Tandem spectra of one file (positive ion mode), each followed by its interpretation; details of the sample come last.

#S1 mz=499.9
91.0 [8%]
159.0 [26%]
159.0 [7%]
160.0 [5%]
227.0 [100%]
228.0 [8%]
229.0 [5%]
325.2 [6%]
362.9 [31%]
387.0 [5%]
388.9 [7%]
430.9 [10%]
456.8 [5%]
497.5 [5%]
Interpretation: Reads as inorganic or metal-containing ion. Eluted at 727 s.

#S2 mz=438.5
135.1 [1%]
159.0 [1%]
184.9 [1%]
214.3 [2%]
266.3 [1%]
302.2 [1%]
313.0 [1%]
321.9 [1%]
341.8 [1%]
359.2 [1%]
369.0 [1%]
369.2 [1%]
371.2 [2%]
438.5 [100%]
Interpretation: Best ion formula, uncertain: C30H64N+. This scan alone may not settle the call. Eluted at 678 s.

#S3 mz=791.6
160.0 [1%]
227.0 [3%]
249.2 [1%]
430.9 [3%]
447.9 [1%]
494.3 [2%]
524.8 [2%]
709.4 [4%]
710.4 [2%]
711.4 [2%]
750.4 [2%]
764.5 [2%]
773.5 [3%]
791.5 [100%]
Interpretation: Best ion formula, uncertain: C44H81NaO8P+. Another ion of the same compound would help confirm this. Eluted at 675 s.

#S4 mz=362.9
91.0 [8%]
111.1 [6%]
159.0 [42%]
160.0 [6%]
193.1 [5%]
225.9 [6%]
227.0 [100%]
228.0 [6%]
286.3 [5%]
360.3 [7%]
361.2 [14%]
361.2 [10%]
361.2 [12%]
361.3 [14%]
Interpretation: Reads as inorganic or metal-containing ion. Eluted at 638 s.

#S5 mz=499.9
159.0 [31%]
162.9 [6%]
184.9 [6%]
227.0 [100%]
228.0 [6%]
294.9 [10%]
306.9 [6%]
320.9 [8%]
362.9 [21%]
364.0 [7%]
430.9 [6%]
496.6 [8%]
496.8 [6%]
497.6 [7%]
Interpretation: Reads as inorganic or metal-containing ion. Eluted at 711 s.

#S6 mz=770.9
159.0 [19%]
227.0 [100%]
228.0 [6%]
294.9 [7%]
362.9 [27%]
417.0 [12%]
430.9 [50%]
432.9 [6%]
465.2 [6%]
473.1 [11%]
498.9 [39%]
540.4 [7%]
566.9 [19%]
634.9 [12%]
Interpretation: Probably not a sample metabolite as such: salt cluster ion, C11H7O18F6Na10+. Eluted at 688 s.

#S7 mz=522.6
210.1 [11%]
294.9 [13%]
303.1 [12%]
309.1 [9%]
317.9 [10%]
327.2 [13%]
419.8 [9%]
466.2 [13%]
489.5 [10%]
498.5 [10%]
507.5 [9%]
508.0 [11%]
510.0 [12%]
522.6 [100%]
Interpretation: Best ion formula, uncertain: C36H76N+. This scan alone may not settle the call. Eluted at 493 s.

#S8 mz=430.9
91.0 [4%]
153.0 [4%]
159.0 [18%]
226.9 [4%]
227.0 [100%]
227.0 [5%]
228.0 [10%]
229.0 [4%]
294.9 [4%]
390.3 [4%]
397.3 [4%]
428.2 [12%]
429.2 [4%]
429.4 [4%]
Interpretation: Reads as inorganic or metal-containing ion. Eluted at 625 s.

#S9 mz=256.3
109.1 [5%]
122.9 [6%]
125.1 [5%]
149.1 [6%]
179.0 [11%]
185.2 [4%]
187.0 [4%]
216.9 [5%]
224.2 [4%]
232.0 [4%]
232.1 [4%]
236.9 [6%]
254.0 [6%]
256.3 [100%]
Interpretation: Best ion formula, uncertain: C16H34NO+. Possibly formed in the source. Eluted at 470 s.

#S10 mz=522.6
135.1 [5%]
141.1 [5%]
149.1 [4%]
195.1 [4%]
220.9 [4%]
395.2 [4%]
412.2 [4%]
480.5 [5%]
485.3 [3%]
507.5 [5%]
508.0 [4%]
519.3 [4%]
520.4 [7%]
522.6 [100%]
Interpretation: Best ion formula, uncertain: C36H76N+. This scan alone may not settle the call. Eluted at 527 s.

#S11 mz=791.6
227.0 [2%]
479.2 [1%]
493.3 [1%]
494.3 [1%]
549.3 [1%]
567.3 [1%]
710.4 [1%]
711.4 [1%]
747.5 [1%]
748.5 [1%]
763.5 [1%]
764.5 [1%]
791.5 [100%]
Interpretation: Best ion formula, uncertain: C44H81NaO8P+. Another ion of the same compound would help confirm this. Eluted at 682 s.

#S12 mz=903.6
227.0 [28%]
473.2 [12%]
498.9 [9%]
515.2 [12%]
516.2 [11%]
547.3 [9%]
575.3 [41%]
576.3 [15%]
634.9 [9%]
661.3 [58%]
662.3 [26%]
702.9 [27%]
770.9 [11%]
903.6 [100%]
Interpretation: Ion C55H75N4O7+, likely [M+H]+ of C55H74N4O7; structure open. This scan alone may not settle the call. Eluted at 648 s.
Structure candidates for C55H74N4O7 [M+H]+, most likely first: C=Cc1c(C)c2cc3nc(c4c5nc(cc6[nH]c(cc1[nH]2)c(C)c6CC)C(C)=C5C(=O)OC4(O)C(=O)OC)C(CCC(=O)OCC=C(C)CCCC(C)CCCC(C)CCCC(C)C)C3C: 0.09; CCC1=C(C)C2=NC1=CC1=C(C)C3=C(O)C(O)(C(=O)OC)C(=C4NC(=CC5=NC(=C2)C(C(C)=O)=C5C)C(C)C4CCC(=O)OCC=C(C)CCCC(C)CCCC(C)CCCC(C)C)C3=N1: 0.03; not listed: 0.88

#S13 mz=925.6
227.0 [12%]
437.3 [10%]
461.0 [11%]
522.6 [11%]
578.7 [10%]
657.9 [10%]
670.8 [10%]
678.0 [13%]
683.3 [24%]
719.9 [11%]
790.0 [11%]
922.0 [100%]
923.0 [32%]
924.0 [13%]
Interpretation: Best ion formula, uncertain: C55H74N4NaO7+. Another ion of the same compound would help confirm this. Eluted at 626 s.

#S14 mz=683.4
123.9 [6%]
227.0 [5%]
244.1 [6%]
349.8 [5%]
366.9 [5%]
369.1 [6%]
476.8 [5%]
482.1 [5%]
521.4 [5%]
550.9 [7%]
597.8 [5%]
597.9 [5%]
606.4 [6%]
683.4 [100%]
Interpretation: Best ion formula, uncertain: C35H64NaO11+. Another ion of the same compound would help confirm this. Eluted at 384 s.

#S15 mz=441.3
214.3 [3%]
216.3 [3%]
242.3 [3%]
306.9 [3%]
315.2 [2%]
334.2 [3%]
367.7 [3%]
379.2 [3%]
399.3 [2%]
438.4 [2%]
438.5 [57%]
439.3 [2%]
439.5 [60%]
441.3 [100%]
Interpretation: Best ion formula, uncertain: C26H42NaO4+. This scan alone may not settle the call. Eluted at 654 s.

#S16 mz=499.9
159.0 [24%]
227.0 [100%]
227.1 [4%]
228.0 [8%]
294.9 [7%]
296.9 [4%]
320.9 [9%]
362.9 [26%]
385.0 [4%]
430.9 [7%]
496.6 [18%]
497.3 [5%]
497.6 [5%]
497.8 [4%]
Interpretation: Reads as inorganic or metal-containing ion. Eluted at 695 s.

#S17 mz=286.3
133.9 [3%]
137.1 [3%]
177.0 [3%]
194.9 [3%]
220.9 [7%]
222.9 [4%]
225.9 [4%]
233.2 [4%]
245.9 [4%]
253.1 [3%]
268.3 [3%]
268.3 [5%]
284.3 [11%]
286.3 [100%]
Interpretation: Composition C18H40NO+; not identified further. This scan alone may not settle the call. Eluted at 566 s.

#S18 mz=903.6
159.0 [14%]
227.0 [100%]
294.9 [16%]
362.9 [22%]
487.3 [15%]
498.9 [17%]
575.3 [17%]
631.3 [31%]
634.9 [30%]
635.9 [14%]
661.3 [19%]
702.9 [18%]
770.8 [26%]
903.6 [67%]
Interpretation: Best ion formula, uncertain: C55H75N4O7+. This scan alone may not settle the call. Eluted at 712 s.

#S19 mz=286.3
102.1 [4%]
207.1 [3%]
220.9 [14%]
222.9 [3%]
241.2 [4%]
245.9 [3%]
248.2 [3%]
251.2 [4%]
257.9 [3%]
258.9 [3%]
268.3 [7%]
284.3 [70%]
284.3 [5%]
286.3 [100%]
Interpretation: Best ion formula, uncertain: C18H40NO+. This scan alone may not settle the call. Eluted at 540 s.

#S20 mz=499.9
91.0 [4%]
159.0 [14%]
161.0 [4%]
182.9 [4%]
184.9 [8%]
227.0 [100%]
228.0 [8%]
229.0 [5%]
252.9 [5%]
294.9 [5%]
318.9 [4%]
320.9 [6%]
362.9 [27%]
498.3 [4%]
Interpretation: Reads as inorganic or metal-containing ion. Eluted at 722 s.

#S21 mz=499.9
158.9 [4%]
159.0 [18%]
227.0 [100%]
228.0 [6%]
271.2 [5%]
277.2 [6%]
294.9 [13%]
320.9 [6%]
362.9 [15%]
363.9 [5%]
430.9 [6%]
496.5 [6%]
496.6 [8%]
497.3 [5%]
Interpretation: Reads as inorganic or metal-containing ion. Eluted at 736 s.

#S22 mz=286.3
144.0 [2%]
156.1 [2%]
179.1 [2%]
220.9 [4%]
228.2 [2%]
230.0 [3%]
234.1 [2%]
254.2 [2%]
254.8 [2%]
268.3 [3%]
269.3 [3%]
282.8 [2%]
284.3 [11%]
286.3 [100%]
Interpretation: Best ion formula, uncertain: C18H40NO+. This scan alone may not settle the call. Eluted at 441 s.

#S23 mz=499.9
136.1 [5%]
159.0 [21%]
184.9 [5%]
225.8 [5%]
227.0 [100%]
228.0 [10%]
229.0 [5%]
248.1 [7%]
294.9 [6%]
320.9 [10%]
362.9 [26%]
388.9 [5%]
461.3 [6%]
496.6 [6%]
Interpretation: Reads as inorganic or metal-containing ion. Eluted at 703 s.

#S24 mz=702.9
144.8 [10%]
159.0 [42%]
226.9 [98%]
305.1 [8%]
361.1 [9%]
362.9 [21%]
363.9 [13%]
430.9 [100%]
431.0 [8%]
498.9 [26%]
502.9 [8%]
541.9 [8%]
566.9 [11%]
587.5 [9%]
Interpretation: Probably not a sample metabolite as such: salt cluster ion, C10H6O16F6Na9+. Eluted at 711 s.

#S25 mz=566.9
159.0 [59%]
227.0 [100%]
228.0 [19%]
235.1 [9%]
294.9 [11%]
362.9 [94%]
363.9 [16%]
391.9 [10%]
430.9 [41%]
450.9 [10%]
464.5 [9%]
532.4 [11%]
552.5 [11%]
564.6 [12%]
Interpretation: Reads as inorganic or metal-containing ion. Eluted at 698 s.

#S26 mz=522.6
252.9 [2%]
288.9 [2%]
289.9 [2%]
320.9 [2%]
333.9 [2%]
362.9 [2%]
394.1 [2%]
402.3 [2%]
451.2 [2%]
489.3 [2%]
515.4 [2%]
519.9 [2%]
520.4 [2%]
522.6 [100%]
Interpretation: Best ion formula, uncertain: C36H76N+. This scan alone may not settle the call. Eluted at 557 s.

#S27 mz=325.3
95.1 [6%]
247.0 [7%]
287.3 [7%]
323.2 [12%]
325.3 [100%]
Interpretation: Best ion formula, uncertain: C20H37O3+. Possibly formed in the source. Eluted at 444 s.

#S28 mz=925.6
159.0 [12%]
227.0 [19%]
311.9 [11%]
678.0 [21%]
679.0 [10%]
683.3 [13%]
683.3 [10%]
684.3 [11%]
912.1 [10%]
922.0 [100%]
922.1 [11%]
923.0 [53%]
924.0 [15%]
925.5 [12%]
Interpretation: Best ion formula, uncertain: C55H74N4NaO7+. Another ion of the same compound would help confirm this. Eluted at 625 s.

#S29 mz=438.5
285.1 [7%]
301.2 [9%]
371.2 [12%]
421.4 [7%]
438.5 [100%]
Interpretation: Best ion formula, uncertain: C30H64N+. This scan alone may not settle the call. Eluted at 710 s.

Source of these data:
Source: Cyanobacteria
Acquired on: maXis
Preparation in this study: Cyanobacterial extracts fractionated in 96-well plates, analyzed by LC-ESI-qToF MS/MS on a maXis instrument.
Sample: method: LC-ESI-qToF MS/MS, maXis
Study: Cyanobacteria
Repository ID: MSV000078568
